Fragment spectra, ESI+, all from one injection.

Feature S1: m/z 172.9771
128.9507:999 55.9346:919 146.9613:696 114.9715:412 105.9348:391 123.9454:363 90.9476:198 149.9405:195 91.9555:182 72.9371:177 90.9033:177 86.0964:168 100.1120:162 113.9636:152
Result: Likely inorganic or metal-containing ion. It comes off at 63 s.

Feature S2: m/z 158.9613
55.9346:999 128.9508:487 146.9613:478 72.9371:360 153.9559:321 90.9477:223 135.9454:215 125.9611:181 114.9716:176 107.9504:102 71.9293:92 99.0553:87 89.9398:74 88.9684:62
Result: Likely inorganic or metal-containing ion. It comes off at 64 s.

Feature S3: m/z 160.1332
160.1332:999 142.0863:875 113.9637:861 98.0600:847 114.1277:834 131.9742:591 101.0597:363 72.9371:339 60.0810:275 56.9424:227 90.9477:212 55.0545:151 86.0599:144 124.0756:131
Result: The ion is C8H18NO2+. It comes off at 64 s.

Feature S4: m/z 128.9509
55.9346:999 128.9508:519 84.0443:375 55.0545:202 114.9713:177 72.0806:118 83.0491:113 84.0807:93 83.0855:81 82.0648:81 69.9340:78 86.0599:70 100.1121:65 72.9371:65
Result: Likely inorganic or metal-containing ion. This scan alone may not settle the call. It comes off at 64 s.

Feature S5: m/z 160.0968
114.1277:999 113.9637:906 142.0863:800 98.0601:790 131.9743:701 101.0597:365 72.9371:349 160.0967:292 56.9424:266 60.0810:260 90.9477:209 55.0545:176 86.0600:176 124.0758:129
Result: Ion C7H14NO3+, likely [M+H]+ of C7H13NO3; structure open. It comes off at 65 s.

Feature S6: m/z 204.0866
158.1176:999 84.0444:761[C4H6NO+] 186.0763:480[C8H12NO4+] 98.0964:430[C6H12N+] 140.0705:426[C7H10NO2+] 86.0963:389[C5H12N+] 86.0600:327[C4H8NO+] 130.0500:300[C5H8NO3+] 138.0549:297[C7H8NO2+] 126.0549:215[C6H8NO2+] 144.0656:212[C6H10NO3+] 114.0550:187[C5H8NO2+] 144.1017:185 168.0654:171[C8H10NO3+]
Result: The ion is C8H14NO5+. It comes off at 65 s.

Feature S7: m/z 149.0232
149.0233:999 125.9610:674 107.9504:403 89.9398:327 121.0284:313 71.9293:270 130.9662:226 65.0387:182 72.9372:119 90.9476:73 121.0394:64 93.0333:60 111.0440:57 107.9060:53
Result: Likely inorganic or metal-containing ion. It comes off at 66 s.

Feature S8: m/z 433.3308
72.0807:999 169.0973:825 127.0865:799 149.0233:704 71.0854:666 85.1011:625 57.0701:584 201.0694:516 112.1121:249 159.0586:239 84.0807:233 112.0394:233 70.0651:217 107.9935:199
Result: Fragments with one fitting formula: 169.0973 C8H13N2O2+, 127.0865 C6H11N2O+, 112.1121 C7H14N+, 112.0394 C5H6NO2+, 85.1011 C6H13+, 84.0807 C5H10N+, 72.0807 C4H10N+, 71.0854 C5H11+, 70.0651 C4H8N+, 57.0701 C4H9+. Possible markers: 84.0807 (lysine or pipecolate immonium), 70.0651 (proline immonium). It comes off at 66 s.

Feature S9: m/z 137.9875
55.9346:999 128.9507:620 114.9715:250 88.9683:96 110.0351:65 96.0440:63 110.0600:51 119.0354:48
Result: Likely inorganic or metal-containing ion. It comes off at 67 s.

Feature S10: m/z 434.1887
434.1885:999[C17H32N5O4S2+ precursor] 127.0866:269[C6H11N2O+] 169.0971:245[C8H13N2O2+] 72.0807:225[C4H10N+] 201.0693:148 112.0393:85[C5H6NO2+] 84.0806:75[C5H10N+] 70.0652:71[C4H8N+] 112.1120:70[C7H14N+] 159.0586:66[C6H11N2OS+] 323.1564:52[C12H27N4O2S2+] 107.9936:43[C2H6NS2+] 58.0653:42[C3H8N+] 110.0965:41[C7H12N+]
Result: Ion C17H32N5O4S2+, likely [M+H]+ of C17H31N5O4S2; structure open. Class: Carboxylic acids and derivatives. It comes off at 67 s.

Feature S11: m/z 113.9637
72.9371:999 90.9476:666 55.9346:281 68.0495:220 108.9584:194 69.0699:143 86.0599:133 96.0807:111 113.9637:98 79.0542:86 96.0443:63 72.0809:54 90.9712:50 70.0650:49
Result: Probably not a sample metabolite as such: iron adduct ion, FeC2H4NO+. It comes off at 68 s.

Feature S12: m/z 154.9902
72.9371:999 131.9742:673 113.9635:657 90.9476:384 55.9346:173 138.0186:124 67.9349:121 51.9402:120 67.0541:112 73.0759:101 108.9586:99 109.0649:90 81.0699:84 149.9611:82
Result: Likely inorganic or metal-containing ion. It comes off at 69 s.

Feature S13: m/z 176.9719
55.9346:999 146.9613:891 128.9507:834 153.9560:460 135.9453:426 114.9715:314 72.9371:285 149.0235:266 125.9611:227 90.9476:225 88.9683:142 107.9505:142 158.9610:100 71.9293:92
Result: Likely inorganic or metal-containing ion. It comes off at 70 s.

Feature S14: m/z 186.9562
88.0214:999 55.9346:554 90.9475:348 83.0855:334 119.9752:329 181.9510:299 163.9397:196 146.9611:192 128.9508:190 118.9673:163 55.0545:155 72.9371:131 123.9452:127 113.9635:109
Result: Likely inorganic or metal-containing ion. It comes off at 74 s.

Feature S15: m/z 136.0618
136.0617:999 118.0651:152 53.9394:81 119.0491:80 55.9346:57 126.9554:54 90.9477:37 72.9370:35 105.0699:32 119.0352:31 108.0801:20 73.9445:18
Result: Tentative composition C5H6N5+. It comes off at 74 s.

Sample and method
Organism: Mus musculus
Mass spectrometer: Q Exactive
Material: feces
Genotype: Baat knockout
Extract: 70% methanol
Title: BAAT knockout mouse metabolome
Repository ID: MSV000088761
